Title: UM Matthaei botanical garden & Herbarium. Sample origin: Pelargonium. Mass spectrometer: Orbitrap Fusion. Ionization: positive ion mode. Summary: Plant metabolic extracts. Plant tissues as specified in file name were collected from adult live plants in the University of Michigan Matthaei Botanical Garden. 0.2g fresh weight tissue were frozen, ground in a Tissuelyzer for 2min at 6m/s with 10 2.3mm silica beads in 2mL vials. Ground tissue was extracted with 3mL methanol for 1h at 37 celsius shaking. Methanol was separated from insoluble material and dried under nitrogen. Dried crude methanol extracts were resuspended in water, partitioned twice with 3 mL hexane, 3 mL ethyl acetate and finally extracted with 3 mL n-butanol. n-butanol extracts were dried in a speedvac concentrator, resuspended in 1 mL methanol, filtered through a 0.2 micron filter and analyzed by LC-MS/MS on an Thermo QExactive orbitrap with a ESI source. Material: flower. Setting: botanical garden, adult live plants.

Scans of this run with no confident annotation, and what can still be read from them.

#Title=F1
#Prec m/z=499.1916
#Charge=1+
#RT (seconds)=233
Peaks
126.091  6 (C7H12NO+)
152.070  13 (C8H10NO2+)
166.050  9 (C8H8NO3+)
182.044  5 (C8H8NO4+)
194.045  4
271.107  8
283.108  17
289.118  8 (C15H17N2O4+)
301.118  35 (C16H17N2O4+ (loss of C6H14O7))
319.128  100 (C16H19N2O5+ (loss of C6H12O6))
-> Ion C22H31N2O11+, likely [M+H]+ of C22H30N2O11; structure open. (p = 0.86)

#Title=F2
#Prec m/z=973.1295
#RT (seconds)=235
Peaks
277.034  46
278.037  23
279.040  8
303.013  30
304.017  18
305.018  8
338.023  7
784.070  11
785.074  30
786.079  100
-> Composition C41H34NO27+; not identified further. Likely class: Tannins. What was isolated is the M+1 isotope of that ion. (p = 0.92)

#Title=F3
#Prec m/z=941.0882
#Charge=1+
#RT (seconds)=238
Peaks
81.034  14 (C5H5O+)
109.029  19 (C6H5O2+)
193.013  21 (C9H5O5+)
221.008  44
275.018  8 (C13H7O7+)
277.034  100 (C13H9O7+)
303.013  84
459.020  7 (C20H11O13+)
477.028  24
941.083  6 (C40H29O27+ (precursor))
-> Tentative composition C40H29O27+. Likely class: Tannins. (p = 0.78)

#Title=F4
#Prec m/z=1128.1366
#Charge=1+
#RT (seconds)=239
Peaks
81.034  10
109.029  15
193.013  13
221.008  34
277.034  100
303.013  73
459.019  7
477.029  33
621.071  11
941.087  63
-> By mass alone: 109.029 C6H5O2+, 81.034 C5H5O+. No confident formula. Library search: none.

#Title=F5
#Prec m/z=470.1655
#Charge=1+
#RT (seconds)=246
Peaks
85.029  2
97.029  3
127.039  6 (C6H7O3+)
145.050  4
153.018  100 (C7H5O4+)
171.029  27 (C7H7O5+)
290.024  2
297.060  17 (C13H13O8+ (loss of C8H15NO3))
315.071  33 (C13H15O9+ (loss of C8H13NO2))
315.107  2
-> Tentatively O=C(OCC1OC(Oc2ccc(CCO)cc2)C(O)C(O)C1O)c1cc(O)c(O)c(O)c1 or a related isomer (C21H24O11, [M+NH4]+). (p = 0.52).
Structure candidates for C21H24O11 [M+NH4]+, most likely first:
  6'-O-Galloylsalidroside, O=C(OCC1OC(OCCc2ccc(O)cc2)C(O)C(O)C1O)c1cc(O)c(O)c(O)c1 0.10
  O=C(OCC1OC(Oc2ccc(CCO)cc2)C(O)C(O)C1O)c1cc(O)c(O)c(O)c1 0.10
  something else 0.80

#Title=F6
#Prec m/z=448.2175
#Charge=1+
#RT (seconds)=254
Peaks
71.050  45 (C4H7O+)
75.045  4 (C3H7O2+)
83.050  6 (C5H7O+)
85.029  100 (C4H5O2+)
111.044  5 (C6H7O2+)
127.039  7 (C6H7O3+)
129.055  74 (C6H9O3+)
145.049  13 (C6H9O4+)
147.065  34 (C6H11O4+)
164.092  10 (C6H14NO4+)
-> Tentatively CC1OC(OC2C(O)C(CO)OC(OCCc3ccccc3)C2O)C(O)C(O)C1O or a related isomer (C20H30O10, [M+NH4]+). Likely class: Organooxygen compounds. (p = 0.52).
Structure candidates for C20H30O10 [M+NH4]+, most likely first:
  2-Phenylethyl D-rutinoside, CC1OC(OCC2OC(OCCc3ccccc3)C(O)C(O)C2O)C(O)C(O)C1O 0.30
  CC1OC(OC2C(O)C(CO)OC(OCCc3ccccc3)C2O)C(O)C(O)C1O 0.05
  CC1OC(OC2C(OCCc3ccccc3)OC(CO)C(O)C2O)C(O)C(O)C1O 0.04
  something else 0.61

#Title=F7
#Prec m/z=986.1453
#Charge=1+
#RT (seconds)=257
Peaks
81.034  12 (C5H5O+)
109.029  13 (C6H5O2+)
235.023  19 (C11H7O6+)
253.034  7 (C11H9O7+)
277.034  100 (C13H9O7+)
303.013  65
307.044  14 (C14H11O8+)
335.039  19 (C15H11O9+)
353.049  7 (C15H13O10+)
799.096  53
-> Tentatively COC(=O)CC1C(=O)OC2C3COC(=O)c4cc(O)c(O)c(O)c4-c4c(cc(O)c(O)c4O)C(=O)OC2C(OC(=O)c2cc(O)c(O)c4c2C1C(O)C(=O)O4)C(OC(=O)c1cc(O)c(O)c(O)c1)O3 or a related isomer (C42H32O27, [M+NH4]+). Likely class: Tannins. (p = 0.53).
Structure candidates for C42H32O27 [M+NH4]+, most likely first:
  COC(=O)CC1C(=O)OC2C3COC(=O)c4cc(O)c(O)c(O)c4-c4c(cc(O)c(O)c4O)C(=O)OC2C(OC(=O)c2cc(O)c(O)c4c2C1C(O)C(=O)O4)C(OC(=O)c1cc(O)c(O)c(O)c1)O3 0.32
  C=C1OC(C(=O)O)C(C(=CC(=O)O)C(=O)OC2C3COC(=O)c4cc(O)c(O)c(O)c4-c4c(cc(O)c(O)c4O)C(=O)OC2C(O)C(OC(=O)c2cc(O)c(O)c(O)c2)O3)c2c1cc(O)c(O)c2O 0.06
  O=COCC1C(=O)OC2C3COC(=O)c4cc(O)c(O)c(O)c4-c4c(cc(O)c(O)c4O)C(=O)COC2C(OC(=O)c2cc(O)c(O)c4c2C1C(O)C(=O)O4)C(OC(=O)c1cc(O)c(O)c(O)c1)O3 0.04
  something else 0.58

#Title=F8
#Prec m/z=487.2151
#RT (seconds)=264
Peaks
83.086  5 (C6H11+)
85.029  4
133.049  7 (C5H9O4+)
145.049  5 (C6H9O4+)
157.158  13 (C10H21O+)
158.162  11
163.060  3
259.080  3
325.162  100 (C15H26NaO6+ (loss of C6H10O5))
487.214  82 (C21H36NaO11+ (precursor))
-> Tentative composition C21H36NaO11+. (p = 0.68)

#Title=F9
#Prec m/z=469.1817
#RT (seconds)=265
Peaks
191.081  47 (C10H11N2O2+)
289.118  17 (C15H17N2O4+ (loss of C6H12O6))
307.128  99 (C15H19N2O5+ (loss of C6H10O5))
325.139  100 (C15H21N2O6+ (loss of C6H8O4))
331.128  20 (C17H19N2O5+ (loss of C4H10O5))
349.139  18 (C17H21N2O6+ (loss of C4H8O4))
397.139  16 (C21H21N2O6+ (loss of H8O4))
415.150  31 (C21H23N2O7+ (loss of 3 H2O))
433.160  33 (C21H25N2O8+ (loss of 2 H2O))
451.170  34 (C21H27N2O9+ (loss of H2O))
-> Tentative composition C21H29N2O10+. (p = 0.85)

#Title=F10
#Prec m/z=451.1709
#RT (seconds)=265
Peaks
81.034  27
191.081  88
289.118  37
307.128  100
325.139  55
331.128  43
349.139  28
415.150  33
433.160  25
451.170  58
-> Neutral losses: H2O to 433.160, 2 H2O to 415.150, C6H10O5 to 289.118. Formula candidates: C21H27N2O9+ (score 0.88, explains 100%). Top candidate: [M+H]+ of C21H26N2O9. Assuming C21H27N2O9+: assigned ions: 433.160 C21H25N2O8+, 415.150 C21H23N2O7+, 349.139 C17H21N2O6+, 331.128 C17H19N2O5+, 325.139 C15H21N2O6+, 307.128 C15H19N2O5+, 289.118 C15H17N2O4+, 191.081 C10H11N2O2+, 81.034 C5H5O+. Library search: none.

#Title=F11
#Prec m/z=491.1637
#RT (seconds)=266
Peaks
329.066  2
329.109  1
347.120  4
415.878  1
428.480  1
429.163  24 (C20H26N2NaO7+ (loss of CH2O3))
431.144  2 (C19H24N2NaO8+ (loss of C2H4O2))
445.184  1
473.156  1
491.165  100 (C21H28N2NaO10+ (precursor))
-> Tentative composition C21H28N2NaO10+. This ion alone may not settle the call. (p = 0.83)

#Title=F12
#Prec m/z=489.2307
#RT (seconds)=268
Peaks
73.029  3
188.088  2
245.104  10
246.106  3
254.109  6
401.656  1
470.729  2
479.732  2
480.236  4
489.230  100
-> Composition C21H38NaO11+; not identified further. This ion alone may not settle the call.

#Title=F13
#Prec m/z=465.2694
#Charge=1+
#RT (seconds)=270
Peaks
71.050  34 (C4H7O+)
83.050  9 (C5H7O+)
83.086  10 (C6H11+)
85.029  100 (C4H5O2+)
111.044  12 (C6H7O2+)
127.039  8 (C6H7O3+)
129.055  53 (C6H9O3+)
147.065  27 (C6H11O4+)
249.184  19 (C16H25O2+)
319.044  37
-> Ion C22H41O10+, likely [M+H]+ of C22H40O10; structure open. (p = 0.82).
Structure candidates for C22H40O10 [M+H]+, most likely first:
  CC(C)=CCCC(C)CCOC1OC(COC2OC(C)C(O)C(O)C2O)C(O)C(O)C1O (in silico) 0.11
  something else 0.89

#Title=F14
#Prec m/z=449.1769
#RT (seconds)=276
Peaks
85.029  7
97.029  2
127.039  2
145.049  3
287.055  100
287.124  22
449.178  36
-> Composition C21H30NaO9+; not identified further. This scan alone may not settle the call.

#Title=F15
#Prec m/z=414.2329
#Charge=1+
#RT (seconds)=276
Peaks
57.034  13 (C3H5O+)
69.034  12 (C4H5O+)
73.029  51 (C3H5O2+)
85.029  82 (C4H5O2+)
97.029  44 (C5H5O2+)
115.039  50 (C5H7O3+)
127.039  44 (C6H7O3+)
133.049  14 (C5H9O4+)
145.049  100 (C6H9O4+)
163.060  35 (C6H11O5+)
-> Tentatively hexyl 6-O-pentopyranosylhexopyranoside, CCCCCCOC1OC(COC2OCC(O)C(O)C2O)C(O)C(O)C1O or a related isomer (C17H32O10, [M+NH4]+). Likely class: Fatty Acyls. (p = 0.53).
Structure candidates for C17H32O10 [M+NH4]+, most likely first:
  hexyl 6-O-pentopyranosylhexopyranoside, CCCCCCOC1OC(COC2OCC(O)C(O)C2O)C(O)C(O)C1O 0.42
  1-Hexanol arabinosylglucoside, CCCCCCOC1OC(COC2OC(CO)C(O)C2O)C(O)C(O)C1O 0.09
  something else 0.49
